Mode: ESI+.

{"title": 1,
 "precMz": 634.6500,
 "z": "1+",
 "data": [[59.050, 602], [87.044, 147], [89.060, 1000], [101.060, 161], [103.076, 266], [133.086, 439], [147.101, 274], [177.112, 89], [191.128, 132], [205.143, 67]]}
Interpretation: Low-mass fragments fit 89.060 C4H9O2+, 87.044 C4H7O2+, 59.050 C3H7O+. Often a marker: 89.060 (polyethylene glycol unit); isomers are possible. No formula scored well. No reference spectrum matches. Retention 4.5 min.

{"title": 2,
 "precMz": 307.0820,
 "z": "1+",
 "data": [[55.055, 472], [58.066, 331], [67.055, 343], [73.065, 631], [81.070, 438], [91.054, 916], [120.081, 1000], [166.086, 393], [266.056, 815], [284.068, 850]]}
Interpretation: Ion formula probably C16H11N4O3+. This scan alone may not settle the call. Retention 4.3 min.

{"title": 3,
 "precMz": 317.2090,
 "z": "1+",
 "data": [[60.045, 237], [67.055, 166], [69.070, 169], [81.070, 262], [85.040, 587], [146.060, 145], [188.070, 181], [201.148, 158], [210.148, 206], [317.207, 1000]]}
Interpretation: Low-mass fragments fit 85.040 C3H5N2O+, 81.070 C6H9+, 69.070 C5H9+, 67.055 C5H7+, 60.045 C2H6NO+. No formula scored well. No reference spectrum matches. Retention 4.3 min.

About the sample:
Species: Papio
Acquired on: Q Exactive
Preparation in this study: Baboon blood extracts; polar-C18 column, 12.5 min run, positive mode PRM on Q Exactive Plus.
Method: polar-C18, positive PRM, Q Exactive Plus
Material: blood
Dataset: Massive UTEP BB Pos PRM 04192019
MassIVE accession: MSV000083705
